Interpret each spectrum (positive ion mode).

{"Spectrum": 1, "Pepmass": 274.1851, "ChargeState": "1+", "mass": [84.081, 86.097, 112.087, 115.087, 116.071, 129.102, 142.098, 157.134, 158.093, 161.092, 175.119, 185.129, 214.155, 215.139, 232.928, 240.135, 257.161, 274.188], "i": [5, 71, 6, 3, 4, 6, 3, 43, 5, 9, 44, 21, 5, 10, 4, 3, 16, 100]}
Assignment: Ion C11H24N5O3+, likely [M+H]+ of C11H23N5O3; structure open. Estimated probability 0.72. Retention 41 s.
Annotated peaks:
- m/z 84.081 C5H10N+
- m/z 86.097 C5H12N+
- m/z 112.087 C5H10N3+
- m/z 116.071 C5H10NO2+
- m/z 129.102 C6H13N2O+
- m/z 142.098 C6H12N3O+
- m/z 157.134 C8H17N2O+
- m/z 158.093 C6H12N3O2+
- m/z 161.092 C6H13N2O3+
- m/z 175.119 C6H15N4O2+ (C5H9NO lost)
- m/z 185.129 C9H17N2O2+ (C2H7N3O lost)
- m/z 214.155 C10H20N3O2+ (CH4N2O lost)
- m/z 215.139 C10H19N2O3+ (CH5N3 lost)
- m/z 257.161 C11H21N4O3+ (NH3 lost)
- m/z 274.188 C11H24N5O3+ precursor

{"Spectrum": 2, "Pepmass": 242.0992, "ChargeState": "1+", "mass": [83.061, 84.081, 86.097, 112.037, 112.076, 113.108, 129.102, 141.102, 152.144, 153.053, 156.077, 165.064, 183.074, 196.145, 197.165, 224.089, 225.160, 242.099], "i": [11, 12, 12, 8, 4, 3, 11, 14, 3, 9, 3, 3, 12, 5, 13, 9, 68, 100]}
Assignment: Neutral losses: H2O to 224.089. By mass alone: 112.076 C6H10NO+, 86.097 C5H12N+, 84.081 C5H10N+. Possible markers: 86.097 (leucine or isoleucine immonium), 84.081 (lysine or pipecolate immonium). No confident formula. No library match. Retention 38 s.

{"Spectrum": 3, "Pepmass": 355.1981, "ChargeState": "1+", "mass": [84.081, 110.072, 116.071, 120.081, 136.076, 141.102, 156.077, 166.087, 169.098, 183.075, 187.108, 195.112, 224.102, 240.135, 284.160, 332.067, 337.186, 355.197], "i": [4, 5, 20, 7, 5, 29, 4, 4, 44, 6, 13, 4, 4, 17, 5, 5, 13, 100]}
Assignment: Formula candidates: C16H27N4O5+ (score 0.84, explains 79%). The first would be C16H26N4O5 as [M+H]+. If C16H27N4O5+: peaks explained: 337.186 C16H25N4O4+, 284.160 C13H22N3O4+, 240.135 C11H18N3O3+, 187.108 C8H15N2O3+, 169.098 C8H13N2O2+, 166.087 C9H12NO2+, 156.077 C6H10N3O2+, 141.102 C7H13N2O+, 136.076 C8H10NO+, 120.081 C8H10N+, 116.071 C5H10NO2+, 110.072 C5H8N3+, 84.081 C5H10N+. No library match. Retention 36 s.

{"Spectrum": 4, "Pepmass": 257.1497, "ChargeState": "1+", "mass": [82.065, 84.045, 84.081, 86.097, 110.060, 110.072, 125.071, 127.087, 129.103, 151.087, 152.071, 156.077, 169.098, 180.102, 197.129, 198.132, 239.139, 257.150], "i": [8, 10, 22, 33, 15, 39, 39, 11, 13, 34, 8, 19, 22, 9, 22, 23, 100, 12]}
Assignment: Best ion formula, uncertain: C12H21N2O4+. Estimated probability 0.69. Retention 36 s.
Annotated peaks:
- m/z 82.065 C5H8N+
- m/z 84.045 C4H6NO+
- m/z 84.081 C5H10N+
- m/z 86.097 C5H12N+
- m/z 110.060 C6H8NO+
- m/z 125.071 C6H9N2O+
- m/z 127.087 C6H11N2O+
- m/z 129.103 C6H13N2O+
- m/z 151.087 C8H11N2O+
- m/z 152.071 C8H10NO2+
- m/z 169.098 C8H13N2O2+ (C4H8O2 lost)
- m/z 180.102 C10H14NO2+ (C2H7NO2 lost)
- m/z 197.129 C10H17N2O2+ (C2H4O2 lost)
- m/z 239.139 C12H19N2O3+ (H2O lost)
- m/z 257.150 C12H21N2O4+ precursor

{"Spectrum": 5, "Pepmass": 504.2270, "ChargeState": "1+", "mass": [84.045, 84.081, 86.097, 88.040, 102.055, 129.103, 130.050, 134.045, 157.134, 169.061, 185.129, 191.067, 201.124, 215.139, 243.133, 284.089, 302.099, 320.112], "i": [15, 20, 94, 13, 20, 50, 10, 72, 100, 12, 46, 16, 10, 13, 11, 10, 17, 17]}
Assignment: By mass alone: 169.061 C7H9N2O3+, 157.134 C8H17N2O+, 130.050 C5H8NO3+, 129.103 C6H13N2O+, 102.055 C4H8NO2+, 88.040 C3H6NO2+, 86.097 C5H12N+, 84.081 C5H10N+, 84.045 C4H6NO+. Possible markers: 86.097 (leucine or isoleucine immonium), 84.081 (lysine or pipecolate immonium). No confident formula. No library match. Retention 37 s.

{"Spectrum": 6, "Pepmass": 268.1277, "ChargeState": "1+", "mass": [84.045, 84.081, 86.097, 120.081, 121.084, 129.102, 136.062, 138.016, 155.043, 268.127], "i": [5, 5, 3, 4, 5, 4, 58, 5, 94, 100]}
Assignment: Ion C10H19N3NaO4+, likely [M+Na]+ of C10H19N3O4; structure open. Estimated probability 0.87. Retention 42 s.
Possible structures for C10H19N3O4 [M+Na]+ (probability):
- 0.09 Ile-Asn, CCC(C)C(N)C(=O)NC(CC(N)=O)C(=O)O
- 0.05 leucylasparagine, CC(C)CC(N)C(=O)NC(CC(N)=O)C(=O)O
- 0.86 other
Annotated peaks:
- m/z 84.045 C4H6NO+
- m/z 84.081 C5H10N+
- m/z 120.081 C8H10N+
- m/z 129.102 C6H13N2O+
- m/z 138.016 C4H5NNaO3+
- m/z 155.043 C4H8N2NaO3+
- m/z 268.127 C10H19N3NaO4+ precursor

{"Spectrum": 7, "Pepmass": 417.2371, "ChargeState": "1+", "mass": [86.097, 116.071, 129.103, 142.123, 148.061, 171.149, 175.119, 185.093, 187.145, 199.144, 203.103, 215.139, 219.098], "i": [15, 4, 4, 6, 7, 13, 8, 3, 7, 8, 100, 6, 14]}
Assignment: By mass alone: 171.149 C9H19N2O+, 86.097 C5H12N+. Possible markers: 86.097 (leucine or isoleucine immonium). Formula candidates: C23H33N2O5+ (score 0.24, explains 92%). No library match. Retention 35 s.

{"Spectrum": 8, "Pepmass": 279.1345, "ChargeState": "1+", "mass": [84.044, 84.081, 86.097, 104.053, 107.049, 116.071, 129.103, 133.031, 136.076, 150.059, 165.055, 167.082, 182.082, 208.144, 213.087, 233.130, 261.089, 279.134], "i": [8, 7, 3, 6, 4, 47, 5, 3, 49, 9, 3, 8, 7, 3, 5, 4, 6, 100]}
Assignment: Tentatively tyrosyl-proline, NC(Cc1ccc(O)cc1)C(=O)N1CCCC1C(=O)O or a related isomer (C14H18N2O4, [M+H]+). Estimated probability 0.55. Retention 38 s.
Possible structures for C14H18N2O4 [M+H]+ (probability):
- 0.55 tyrosyl-proline, NC(Cc1ccc(O)cc1)C(=O)N1CCCC1C(=O)O
- 0.22 prolyltyrosine, O=C(O)C(Cc1ccc(O)cc1)NC(=O)C1CCCN1
- 0.07 NC(Cc1ccc(O)cc1)C(=O)OC(=O)C1CCCN1
- 0.16 other
Annotated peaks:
- m/z 84.044 C4H6NO+
- m/z 84.081 C5H10N+
- m/z 86.097 C5H12N+
- m/z 107.049 C7H7O+
- m/z 116.071 C5H10NO2+
- m/z 129.103 C6H13N2O+
- m/z 136.076 C8H10NO+
- m/z 165.055 C9H9O3+
- m/z 167.082 C8H11N2O2+
- m/z 182.082 C9H12NO3+ (C5H7NO lost)
- m/z 213.087 C9H13N2O4+ (C5H6 lost)
- m/z 233.130 C13H17N2O2+ (CH2O2 lost)
- m/z 279.134 C14H19N2O4+ precursor

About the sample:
Source: Bacillus subtilis
Acquired on: Q Exactive
Study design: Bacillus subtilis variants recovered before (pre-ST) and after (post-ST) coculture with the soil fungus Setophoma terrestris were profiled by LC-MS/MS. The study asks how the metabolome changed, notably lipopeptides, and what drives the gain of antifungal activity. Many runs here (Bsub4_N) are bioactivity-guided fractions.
Title: Bacillus-Fungus interaction IV
Repository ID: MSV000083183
